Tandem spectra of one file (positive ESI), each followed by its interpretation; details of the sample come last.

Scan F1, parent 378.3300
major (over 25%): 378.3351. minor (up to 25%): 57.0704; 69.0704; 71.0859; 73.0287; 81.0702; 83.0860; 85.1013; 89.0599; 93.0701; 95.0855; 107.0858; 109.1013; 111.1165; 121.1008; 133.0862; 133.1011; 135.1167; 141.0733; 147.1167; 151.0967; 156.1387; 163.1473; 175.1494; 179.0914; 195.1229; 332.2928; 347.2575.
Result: By mass alone: 156.1387 C9H18NO+, 147.1167 C11H15+, 135.1167 C10H15+, 133.1011 C10H13+, 121.1008 C9H13+, 111.1165 C8H15+, 109.1013 C8H13+, 107.0858 C8H11+, 95.0855 C7H11+, 93.0701 C7H9+, 89.0599 C4H9O2+, 85.1013 C6H13+, 83.0860 C6H11+, 81.0702 C6H9+, 73.0287 C3H5O2+, 71.0859 C5H11+, 69.0704 C5H9+, 57.0704 C4H9+. Formula: undetermined. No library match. Elutes at 338 s.

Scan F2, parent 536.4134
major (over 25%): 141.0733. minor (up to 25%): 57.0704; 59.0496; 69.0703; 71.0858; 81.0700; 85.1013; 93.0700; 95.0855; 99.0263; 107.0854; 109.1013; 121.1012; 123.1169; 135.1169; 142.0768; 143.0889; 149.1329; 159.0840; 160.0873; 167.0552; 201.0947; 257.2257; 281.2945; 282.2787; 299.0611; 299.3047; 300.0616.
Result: Candidate ion formulas, none certain: C32H58NO3S+ 0.87. Under C32H58NO3S+: peaks explained: 282.2787 C18H36NO+, 159.0840 C8H15OS+, 143.0889 C8H15S+, 141.0733 C8H13S+, 135.1169 C10H15+, 109.1013 C8H13+, 107.0854 C8H11+, 99.0263 C5H7S+. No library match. Elutes at 337 s.

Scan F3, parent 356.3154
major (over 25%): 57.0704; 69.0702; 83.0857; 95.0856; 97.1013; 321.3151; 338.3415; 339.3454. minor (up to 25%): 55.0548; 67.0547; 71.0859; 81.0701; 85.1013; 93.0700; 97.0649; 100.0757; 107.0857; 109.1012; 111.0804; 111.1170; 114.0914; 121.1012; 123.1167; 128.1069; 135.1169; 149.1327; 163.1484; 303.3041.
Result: C21H42NO3+; most likely C21H41NO3 as [M+H]+. No structure assigned. Confidence 0.96. Elutes at 337 s.
Peak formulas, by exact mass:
- 55.0548: C4H7+
- 57.0704: C4H9+
- 67.0547: C5H7+
- 69.0702: C5H9+
- 71.0859: C5H11+
- 81.0701: C6H9+
- 83.0857: C6H11+
- 85.1013: C6H13+
- 93.0700: C7H9+
- 95.0856: C7H11+
- 97.0649: C6H9O+
- 97.1013: C7H13+
- 100.0757: C5H10NO+
- 107.0857: C8H11+
- 109.1012: C8H13+
- 111.0804: C7H11O+
- 111.1170: C8H15+
- 114.0914: C6H12NO+
- 121.1012: C9H13+
- 123.1167: C9H15+
- 128.1069: C7H14NO+
- 135.1169: C10H15+
- 149.1327: C11H17+
- 163.1484: C12H19+ (C9H23NO3 lost)

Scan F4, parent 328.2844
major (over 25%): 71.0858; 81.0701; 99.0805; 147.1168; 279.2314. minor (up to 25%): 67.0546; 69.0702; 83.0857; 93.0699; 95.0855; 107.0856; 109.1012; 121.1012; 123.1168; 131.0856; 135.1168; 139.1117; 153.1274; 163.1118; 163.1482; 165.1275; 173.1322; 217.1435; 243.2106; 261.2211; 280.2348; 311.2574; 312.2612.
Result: C19H38NO3+; most likely C19H34O3 as [M+NH4]+. No structure assigned. Confidence 0.90. Elutes at 337 s.
Peak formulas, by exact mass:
- 67.0546: C5H7+
- 69.0702: C5H9+
- 71.0858: C5H11+
- 81.0701: C6H9+
- 83.0857: C6H11+
- 93.0699: C7H9+
- 95.0855: C7H11+
- 99.0805: C6H11O+
- 107.0856: C8H11+
- 109.1012: C8H13+
- 121.1012: C9H13+
- 123.1168: C9H15+
- 131.0856: C10H11+ (C9H27NO3 lost)
- 135.1168: C10H15+ (C9H23NO3 lost)
- 139.1117: C9H15O+ (C10H23NO2 lost)
- 147.1168: C11H15+ (C8H23NO3 lost)
- 153.1274: C10H17O+ (C9H21NO2 lost)
- 163.1118: C11H15O+ (C8H23NO2 lost)
- 163.1482: C12H19+ (C7H19NO3 lost)
- 165.1275: C11H17O+ (C8H21NO2 lost)
- 173.1322: C13H17+ (C6H21NO3 lost)
- 243.2106: C18H27+ (CH11NO3 lost)
- 261.2211: C18H29O+ (CH9NO2 lost)
- 279.2314: C18H31O2+ (CH7NO lost)
- 311.2574: C19H35O3+ (NH3 lost)

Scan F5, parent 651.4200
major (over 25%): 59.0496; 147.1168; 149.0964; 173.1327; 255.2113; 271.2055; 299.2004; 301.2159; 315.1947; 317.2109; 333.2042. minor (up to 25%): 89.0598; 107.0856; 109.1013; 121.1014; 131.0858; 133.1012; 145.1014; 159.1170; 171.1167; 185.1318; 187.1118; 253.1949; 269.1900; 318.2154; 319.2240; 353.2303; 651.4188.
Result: By mass alone: 173.1327 C13H17+, 171.1167 C13H15+, 159.1170 C12H15+, 147.1168 C11H15+, 145.1014 C11H13+, 133.1012 C10H13+, 131.0858 C10H11+, 121.1014 C9H13+, 109.1013 C8H13+, 107.0856 C8H11+, 89.0598 C4H9O2+, 59.0496 C3H7O+. Formula: undetermined. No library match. Elutes at 336 s.

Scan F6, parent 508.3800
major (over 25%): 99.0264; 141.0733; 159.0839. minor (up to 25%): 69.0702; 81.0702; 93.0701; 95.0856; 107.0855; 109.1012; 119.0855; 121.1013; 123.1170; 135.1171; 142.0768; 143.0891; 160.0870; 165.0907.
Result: By mass alone: 109.1012 C8H13+, 107.0855 C8H11+, 81.0702 C6H9+. Candidate ion formulas, none certain: C30H54NO3S+ 0.09. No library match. Elutes at 338 s.

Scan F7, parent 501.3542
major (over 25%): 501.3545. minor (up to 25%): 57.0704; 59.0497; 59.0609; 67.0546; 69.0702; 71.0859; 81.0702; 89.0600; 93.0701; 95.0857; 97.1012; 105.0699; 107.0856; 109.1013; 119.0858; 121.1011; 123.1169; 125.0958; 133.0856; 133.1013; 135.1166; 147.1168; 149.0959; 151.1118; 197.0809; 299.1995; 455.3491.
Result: Ion formula probably C31H49O5+. This scan alone may not settle the call. Confidence 0.60. Elutes at 336 s.
Peak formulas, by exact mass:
- 57.0704: C4H9+
- 59.0497: C3H7O+
- 67.0546: C5H7+
- 69.0702: C5H9+
- 71.0859: C5H11+
- 81.0702: C6H9+
- 93.0701: C7H9+
- 95.0857: C7H11+
- 97.1012: C7H13+
- 105.0699: C8H9+
- 107.0856: C8H11+
- 109.1013: C8H13+
- 119.0858: C9H11+
- 121.1011: C9H13+
- 123.1169: C9H15+
- 125.0958: C8H13O+
- 133.1013: C10H13+
- 135.1166: C10H15+
- 147.1168: C11H15+
- 149.0959: C10H13O+
- 151.1118: C10H15O+
- 197.0809: C10H13O4+
- 299.1995: C20H27O2+
- 501.3545: C31H49O5+ precursor

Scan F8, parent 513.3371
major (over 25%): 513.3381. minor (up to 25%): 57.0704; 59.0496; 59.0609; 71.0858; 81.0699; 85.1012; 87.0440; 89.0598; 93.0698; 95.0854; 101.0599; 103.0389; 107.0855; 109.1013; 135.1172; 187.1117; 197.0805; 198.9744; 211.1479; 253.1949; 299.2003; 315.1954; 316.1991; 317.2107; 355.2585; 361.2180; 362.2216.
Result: By mass alone: 135.1172 C10H15+, 109.1013 C8H13+, 107.0855 C8H11+, 103.0389 C4H7O3+, 95.0854 C7H11+, 93.0698 C7H9+, 89.0598 C4H9O2+, 87.0440 C4H7O2+, 85.1012 C6H13+, 81.0699 C6H9+, 71.0858 C5H11+, 59.0609 C2H7N2+, 59.0496 C3H7O+, 57.0704 C4H9+. Candidate ion formulas, none certain: C35H45O3+ 0.35. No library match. Elutes at 337 s.

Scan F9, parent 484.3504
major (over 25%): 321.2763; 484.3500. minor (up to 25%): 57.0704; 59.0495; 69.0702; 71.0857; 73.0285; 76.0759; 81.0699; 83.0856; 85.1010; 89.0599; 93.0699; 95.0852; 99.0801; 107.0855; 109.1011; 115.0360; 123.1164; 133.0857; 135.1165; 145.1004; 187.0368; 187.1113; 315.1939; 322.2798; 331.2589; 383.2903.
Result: By mass alone: 135.1165 C10H15+, 109.1011 C8H13+, 95.0852 C7H11+, 89.0599 C4H9O2+, 85.1010 C6H13+, 81.0699 C6H9+, 71.0857 C5H11+, 59.0495 C3H7O+, 57.0704 C4H9+. Formula: undetermined. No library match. Elutes at 339 s.

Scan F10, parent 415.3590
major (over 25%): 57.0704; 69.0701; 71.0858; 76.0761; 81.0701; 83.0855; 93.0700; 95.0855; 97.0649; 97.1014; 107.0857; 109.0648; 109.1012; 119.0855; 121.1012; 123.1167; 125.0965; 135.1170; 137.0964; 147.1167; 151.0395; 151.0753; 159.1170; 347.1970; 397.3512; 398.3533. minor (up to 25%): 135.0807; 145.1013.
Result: Ion formula probably C28H47O2+. Another ion of the same compound would help confirm this. Confidence 0.87. Elutes at 335 s.
Peak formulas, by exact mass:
- 57.0704: C4H9+
- 69.0701: C5H9+
- 71.0858: C5H11+
- 81.0701: C6H9+
- 83.0855: C6H11+
- 93.0700: C7H9+
- 95.0855: C7H11+
- 97.0649: C6H9O+
- 97.1014: C7H13+
- 107.0857: C8H11+
- 109.0648: C7H9O+
- 109.1012: C8H13+
- 119.0855: C9H11+
- 121.1012: C9H13+
- 123.1167: C9H15+
- 125.0965: C8H13O+
- 135.0807: C9H11O+
- 135.1170: C10H15+
- 137.0964: C9H13O+
- 145.1013: C11H13+
- 147.1167: C11H15+
- 151.0753: C9H11O2+
- 159.1170: C12H15+

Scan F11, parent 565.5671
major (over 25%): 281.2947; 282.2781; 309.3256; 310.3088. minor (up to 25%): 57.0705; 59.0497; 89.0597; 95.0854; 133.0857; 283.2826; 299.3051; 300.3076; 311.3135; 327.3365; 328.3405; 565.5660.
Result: [M+H]+ of C36H72N2O2; probably N-[2-(hexadecanoylamino)ethyl]octadecanamide, CCCCCCCCCCCCCCCCCC(=O)NCCNC(=O)CCCCCCCCCCCCCCC or a near isomer. Confidence 0.73. Elutes at 336 s.
Peak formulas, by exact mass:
- 281.2947: C18H37N2+
- 282.2781: C18H36NO+
- 299.3051: C18H39N2O+
- 309.3256: C20H41N2+
- 310.3088: C20H40NO+
- 327.3365: C20H43N2O+
- 565.5660: C36H73N2O2+ precursor
Ranked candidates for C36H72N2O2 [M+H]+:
- N-[2-(hexadecanoylamino)ethyl]octadecanamide, CCCCCCCCCCCCCCCCCC(=O)NCCNC(=O)CCCCCCCCCCCCCCC: 73%
- none of these: 27%

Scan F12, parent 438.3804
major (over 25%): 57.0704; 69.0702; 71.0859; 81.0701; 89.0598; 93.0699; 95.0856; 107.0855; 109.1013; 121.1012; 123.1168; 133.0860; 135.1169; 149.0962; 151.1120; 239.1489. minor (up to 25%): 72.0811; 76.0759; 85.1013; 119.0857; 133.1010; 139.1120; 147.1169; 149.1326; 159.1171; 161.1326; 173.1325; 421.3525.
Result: Ion formula probably C23H52NO6+. This scan alone may not settle the call. Confidence 0.72. Elutes at 338 s.
Peak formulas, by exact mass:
- 57.0704: C4H9+
- 69.0702: C5H9+
- 71.0859: C5H11+
- 81.0701: C6H9+
- 85.1013: C6H13+
- 93.0699: C7H9+
- 95.0856: C7H11+
- 107.0855: C8H11+
- 109.1013: C8H13+
- 119.0857: C9H11+
- 121.1012: C9H13+
- 123.1168: C9H15+
- 133.1010: C10H13+
- 135.1169: C10H15+
- 139.1120: C9H15O+
- 147.1169: C11H15+
- 149.0962: C10H13O+
- 149.1326: C11H17+
- 151.1120: C10H15O+
- 159.1171: C12H15+
- 161.1326: C12H17+
- 173.1325: C13H17+
- 239.1489: C10H23O6+ (C13H29N lost)
- 421.3525: C23H49O6+ (NH3 lost)

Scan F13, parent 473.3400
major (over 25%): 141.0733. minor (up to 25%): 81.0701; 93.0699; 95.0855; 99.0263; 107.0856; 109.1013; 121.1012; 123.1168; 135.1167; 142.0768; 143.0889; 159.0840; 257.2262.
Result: By mass alone: 123.1168 C9H15+, 109.1013 C8H13+, 107.0856 C8H11+. Candidate ion formulas, none certain: C25H49N2O4S+ 0.26. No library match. Elutes at 336 s.

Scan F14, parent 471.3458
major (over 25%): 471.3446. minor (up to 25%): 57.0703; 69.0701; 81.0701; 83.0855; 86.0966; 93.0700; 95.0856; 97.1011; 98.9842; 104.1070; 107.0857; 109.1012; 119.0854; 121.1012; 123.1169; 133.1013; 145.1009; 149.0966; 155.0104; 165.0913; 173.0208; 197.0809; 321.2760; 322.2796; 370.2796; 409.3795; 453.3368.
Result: Mass differences fit H2O to 453.3368. By mass alone: 149.0966 C10H13O+, 145.1009 C11H13+, 133.1013 C10H13+, 123.1169 C9H15+, 121.1012 C9H13+, 119.0854 C9H11+, 109.1012 C8H13+, 107.0857 C8H11+, 104.1070 C5H14NO+, 97.1011 C7H13+, 95.0856 C7H11+, 93.0700 C7H9+, 86.0966 C5H12N+, 83.0855 C6H11+, 81.0701 C6H9+, 69.0701 C5H9+, 57.0703 C4H9+. Formula: undetermined. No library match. Elutes at 334 s.

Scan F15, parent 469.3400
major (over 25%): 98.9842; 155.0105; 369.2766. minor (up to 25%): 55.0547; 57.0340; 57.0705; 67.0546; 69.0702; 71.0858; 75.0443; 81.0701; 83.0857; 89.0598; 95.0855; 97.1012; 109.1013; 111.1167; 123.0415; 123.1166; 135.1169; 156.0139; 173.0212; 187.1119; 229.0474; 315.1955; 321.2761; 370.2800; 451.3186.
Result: By mass alone: 109.1013 C8H13+, 97.1012 C7H13+, 95.0855 C7H11+, 83.0857 C6H11+, 81.0701 C6H9+, 71.0858 C5H11+, 69.0702 C5H9+, 57.0705 C4H9+, 57.0340 C3H5O+. Formula: undetermined. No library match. Elutes at 335 s.

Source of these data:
Source: Rattus norvegicus
MS platform: Q Exactive
Material: feces
Project: ONR RatStudy
